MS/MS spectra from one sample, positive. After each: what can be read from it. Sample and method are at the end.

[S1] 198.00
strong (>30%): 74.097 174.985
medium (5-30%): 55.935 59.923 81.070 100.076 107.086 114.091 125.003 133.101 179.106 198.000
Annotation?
Unknown. Retention 89 s.

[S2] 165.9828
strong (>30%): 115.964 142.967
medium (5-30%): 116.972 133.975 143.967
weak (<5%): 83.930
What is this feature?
Reads as inorganic or metal-containing ion. Retention 52 s.

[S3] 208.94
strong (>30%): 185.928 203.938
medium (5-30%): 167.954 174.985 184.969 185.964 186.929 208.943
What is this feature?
Reads as inorganic or metal-containing ion. Retention 53 s.

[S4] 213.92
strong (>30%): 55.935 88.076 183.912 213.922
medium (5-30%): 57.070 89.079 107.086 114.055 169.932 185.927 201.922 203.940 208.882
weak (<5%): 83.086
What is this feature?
Reads as inorganic or metal-containing ion. Retention 85 s.

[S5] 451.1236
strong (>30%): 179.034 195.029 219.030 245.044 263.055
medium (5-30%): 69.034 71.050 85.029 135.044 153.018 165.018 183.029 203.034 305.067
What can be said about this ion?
Fragments with one fitting formula: 85.029 C4H5O2+, 71.050 C4H7O+, 69.034 C4H5O+. Retention 114 s.

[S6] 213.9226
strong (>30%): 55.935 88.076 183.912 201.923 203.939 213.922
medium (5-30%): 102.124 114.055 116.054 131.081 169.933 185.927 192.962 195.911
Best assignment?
Reads as inorganic or metal-containing ion. Retention 65 s.

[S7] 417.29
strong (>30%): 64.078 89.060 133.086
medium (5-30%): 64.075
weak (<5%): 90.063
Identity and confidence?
Ion C18H42NO9+, likely [M+NH4]+ of C18H38O9; structure open. What was isolated is the M+1 isotope of that ion. Retention 94 s.

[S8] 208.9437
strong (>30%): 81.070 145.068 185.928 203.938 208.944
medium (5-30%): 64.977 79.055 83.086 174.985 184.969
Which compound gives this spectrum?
Reads as inorganic or metal-containing ion. A better scan would help confirm this. Retention 61 s.

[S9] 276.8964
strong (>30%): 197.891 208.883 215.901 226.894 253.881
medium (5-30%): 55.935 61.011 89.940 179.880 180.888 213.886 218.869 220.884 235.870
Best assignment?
Reads as inorganic or metal-containing ion. Retention 54 s.

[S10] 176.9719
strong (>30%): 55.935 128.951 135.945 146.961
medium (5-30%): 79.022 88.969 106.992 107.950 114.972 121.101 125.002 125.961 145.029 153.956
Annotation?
Reads as inorganic or metal-containing ion. Retention 83 s.

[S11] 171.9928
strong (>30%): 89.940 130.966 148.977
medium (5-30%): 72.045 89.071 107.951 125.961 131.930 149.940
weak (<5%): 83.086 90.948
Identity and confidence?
Reads as inorganic or metal-containing ion. Retention 52 s.

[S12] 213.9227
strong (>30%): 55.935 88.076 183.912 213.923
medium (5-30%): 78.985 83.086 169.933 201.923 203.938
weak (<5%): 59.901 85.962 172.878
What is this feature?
Reads as inorganic or metal-containing ion. Retention 90 s.

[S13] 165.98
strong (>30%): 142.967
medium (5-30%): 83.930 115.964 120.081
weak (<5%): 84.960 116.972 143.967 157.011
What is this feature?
Reads as inorganic or metal-containing ion. Retention 99 s.

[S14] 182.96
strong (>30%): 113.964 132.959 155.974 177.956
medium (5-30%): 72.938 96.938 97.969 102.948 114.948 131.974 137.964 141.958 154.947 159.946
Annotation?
Reads as inorganic or metal-containing ion. Retention 53 s.

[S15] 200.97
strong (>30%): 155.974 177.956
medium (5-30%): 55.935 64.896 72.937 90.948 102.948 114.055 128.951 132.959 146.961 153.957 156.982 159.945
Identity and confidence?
Reads as inorganic or metal-containing ion. Retention 53 s.

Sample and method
Organism: Euphorbiaceae
Acquired on: Q-Exactive Plus
Preparation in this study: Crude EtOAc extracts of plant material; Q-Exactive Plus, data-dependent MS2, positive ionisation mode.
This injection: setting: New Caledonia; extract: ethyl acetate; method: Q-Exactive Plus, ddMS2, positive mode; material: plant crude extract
Study: New Caledonian Euphorbiaceae part1
